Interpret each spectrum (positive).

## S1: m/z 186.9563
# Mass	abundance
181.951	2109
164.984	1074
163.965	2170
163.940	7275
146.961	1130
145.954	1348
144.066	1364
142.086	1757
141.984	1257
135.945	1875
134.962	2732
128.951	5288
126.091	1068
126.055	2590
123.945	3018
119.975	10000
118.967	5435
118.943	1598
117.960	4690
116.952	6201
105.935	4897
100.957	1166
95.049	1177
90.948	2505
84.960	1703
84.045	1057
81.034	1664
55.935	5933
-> Reads as inorganic or metal-containing ion. Elutes at 8.5 min.

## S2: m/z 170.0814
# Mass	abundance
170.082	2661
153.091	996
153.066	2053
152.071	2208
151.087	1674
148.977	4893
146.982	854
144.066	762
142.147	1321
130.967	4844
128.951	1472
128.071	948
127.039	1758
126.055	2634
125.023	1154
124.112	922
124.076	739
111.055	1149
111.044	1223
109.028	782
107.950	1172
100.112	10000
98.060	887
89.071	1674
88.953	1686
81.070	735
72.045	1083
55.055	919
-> Tentative composition C8H12NO3+. Some main peaks are unassigned, so the spectrum may be mixed. Elutes at 8.6 min.

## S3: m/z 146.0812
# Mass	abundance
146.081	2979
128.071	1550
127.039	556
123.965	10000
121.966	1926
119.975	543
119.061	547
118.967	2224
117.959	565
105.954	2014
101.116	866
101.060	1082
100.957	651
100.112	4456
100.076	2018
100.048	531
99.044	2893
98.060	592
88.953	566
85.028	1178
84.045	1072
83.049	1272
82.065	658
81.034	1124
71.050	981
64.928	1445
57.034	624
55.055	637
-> Ion C6H12NO3+, likely [M+H]+ of C6H11NO3; structure open. Some main peaks are unassigned, so the spectrum may be mixed. Elutes at 8.5 min.

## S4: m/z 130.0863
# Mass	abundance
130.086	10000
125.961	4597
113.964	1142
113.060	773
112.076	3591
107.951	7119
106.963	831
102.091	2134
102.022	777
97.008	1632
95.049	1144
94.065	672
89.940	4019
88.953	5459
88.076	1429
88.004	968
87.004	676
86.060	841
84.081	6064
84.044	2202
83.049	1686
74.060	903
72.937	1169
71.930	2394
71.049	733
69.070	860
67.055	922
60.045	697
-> Ion C6H12NO2+, likely [M+H]+ of C6H11NO2; structure open. Elutes at 8.6 min.

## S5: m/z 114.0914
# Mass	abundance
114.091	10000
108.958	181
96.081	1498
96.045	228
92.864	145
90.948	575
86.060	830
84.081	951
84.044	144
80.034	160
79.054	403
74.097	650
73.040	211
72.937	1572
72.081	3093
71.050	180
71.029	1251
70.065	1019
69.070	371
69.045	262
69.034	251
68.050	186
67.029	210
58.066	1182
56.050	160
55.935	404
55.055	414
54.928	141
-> Ion C6H12NO+, likely [M+H]+ of C6H11NO; structure open. Elutes at 8.5 min.
Structure candidates for C6H11NO [M+H]+, most likely first: 8% 3-iminohexan-2-one, CCCC(=N)C(C)=O; 5% 2-Acetylpyrrolidine, CC(=O)C1CCCN1; 3% 5-iminohexan-2-one, CC(=N)CCC(C)=O; 84% other
Peaks: 114.091 = C6H12NO+ (precursor); 96.081 = C6H10N+ (H2O lost); 86.060 = C4H8NO+ (C2H4 lost); 84.081 = C5H10N+ (CH2O lost); 84.044 = C4H6NO+ (C2H6 lost); 79.054 = C6H7+ (H2O + NH3 lost); 72.081 = C4H10N+ (C2H2O lost); 71.050 = C4H7O+ (C2H5N lost); 70.065 = C4H8N+ (C2H4O lost); 69.070 = C5H9+ (CH3NO lost); 69.034 = C4H5O+ (C2H7N lost); 68.050 = C4H6N+ (C2H6O lost); 58.066 = C3H8N+ (C3H4O lost); 56.050 = C3H6N+ (C3H6O lost); 55.055 = C4H7+ (C2H5NO lost)

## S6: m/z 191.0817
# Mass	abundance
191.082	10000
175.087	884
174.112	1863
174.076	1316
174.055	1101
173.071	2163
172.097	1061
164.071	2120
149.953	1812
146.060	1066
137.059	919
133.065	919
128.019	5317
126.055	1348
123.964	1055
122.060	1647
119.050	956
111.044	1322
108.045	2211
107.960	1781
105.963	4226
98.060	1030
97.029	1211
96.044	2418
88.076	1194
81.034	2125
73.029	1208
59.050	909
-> Ion formula C10H11N2O2+; adduct and structure open. A better scan would help confirm this. Elutes at 8.5 min.
Structure candidates for C10H10N2O2 [M+H]+, most likely first: 25% 2,5-bis(aziridin-1-yl)-1,4-benzoquinone, O=C1C=C(N2CC2)C(=O)C=C1N1CC1; 7% 1,4-dioxa-8,11-diazacyclotetradeca-2,5,7,9,11,13-hexaene, C1=COC=COC=CC=NC=CN=C1; 68% other
Peaks: 191.082 = C10H11N2O2+ (precursor); 174.055 = C10H8NO2+ (NH3 lost); 173.071 = C10H9N2O+ (H2O lost); 164.071 = C9H10NO2+ (HCN lost); 146.060 = C9H8NO+ (CH3NO lost); 137.059 = C8H9O2+ (C2H2N2 lost); 133.065 = C9H9O+ (CH2N2O lost); 126.055 = C6H8NO2+ (C4H3N lost); 122.060 = C7H8NO+ (C3H3NO lost); 119.050 = C8H7O+ (C2H4N2O lost); 111.044 = C6H7O2+ (C4H4N2 lost); 108.045 = C6H6NO+ (C4H5NO lost); 98.060 = C5H8NO+ (C5H3NO lost); 97.029 = C5H5O2+ (C5H6N2 lost); 96.044 = C5H6NO+ (C5H5NO lost); 81.034 = C5H5O+; 73.029 = C3H5O2+; 59.050 = C3H7O+

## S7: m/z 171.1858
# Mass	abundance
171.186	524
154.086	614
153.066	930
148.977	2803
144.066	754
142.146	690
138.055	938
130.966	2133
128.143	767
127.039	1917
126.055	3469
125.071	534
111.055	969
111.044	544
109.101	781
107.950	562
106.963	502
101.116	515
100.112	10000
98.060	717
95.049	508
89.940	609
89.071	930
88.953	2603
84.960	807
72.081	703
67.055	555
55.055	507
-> Ion formula C10H23N2+; adduct and structure open. A better scan would help confirm this. Some main peaks are unassigned, so the spectrum may be mixed. Elutes at 8.5 min.

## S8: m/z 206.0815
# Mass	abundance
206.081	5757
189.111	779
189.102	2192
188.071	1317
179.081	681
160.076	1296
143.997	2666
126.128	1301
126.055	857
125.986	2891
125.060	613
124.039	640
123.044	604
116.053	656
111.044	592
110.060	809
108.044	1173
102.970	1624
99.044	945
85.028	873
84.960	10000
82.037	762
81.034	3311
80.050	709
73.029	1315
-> Tentative composition C11H12NO3+. The call may need more than this one scan. Elutes at 8.5 min.

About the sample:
Organism: Homo sapiens
Mass spectrometer: Q Exactive
This injection: material: human milk
